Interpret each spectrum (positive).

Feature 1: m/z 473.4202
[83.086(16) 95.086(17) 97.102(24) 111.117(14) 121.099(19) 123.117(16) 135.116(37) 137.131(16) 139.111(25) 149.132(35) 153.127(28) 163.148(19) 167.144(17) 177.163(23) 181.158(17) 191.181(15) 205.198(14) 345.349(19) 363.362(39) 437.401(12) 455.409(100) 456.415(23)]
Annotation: Tentatively the lipid MG 25:0;O (C28H56O5, [M+H]+). RT = 9.5 min.
Assigned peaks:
  455.409: C28H55O4+ (H2O lost)
  363.362: C25H47O+ (C3H10O4 lost)
  181.158: C12H21O+
  177.163: C13H21+
  167.144: C11H19O+
  163.148: C12H19+
  153.127: C10H17O+
  149.132: C11H17+
  139.111: C9H15O+
  135.116: C10H15+
  123.117: C9H15+
  111.117: C8H15+
  95.086: C7H11+
  83.086: C6H11+

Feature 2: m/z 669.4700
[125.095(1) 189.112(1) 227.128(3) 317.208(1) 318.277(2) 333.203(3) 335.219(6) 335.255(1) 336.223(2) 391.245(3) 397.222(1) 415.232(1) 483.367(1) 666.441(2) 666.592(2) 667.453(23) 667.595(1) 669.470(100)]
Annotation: Tentative formulas, best first: C39H66NaO7+ (score 0.36, explains 69%). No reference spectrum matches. RT = 9.6 min

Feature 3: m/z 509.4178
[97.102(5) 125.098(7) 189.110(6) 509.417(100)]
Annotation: The ion is C29H58NaO5+. This ion alone may not settle the call. RT = 9.7 min

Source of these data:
Source given for the study: food metagenome
Instrument: maXis
Preparation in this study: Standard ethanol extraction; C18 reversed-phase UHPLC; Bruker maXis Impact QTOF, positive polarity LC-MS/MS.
Extract: ethanol
Method: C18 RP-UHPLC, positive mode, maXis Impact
Data set: GFOP - Food - Plate11 grain nut
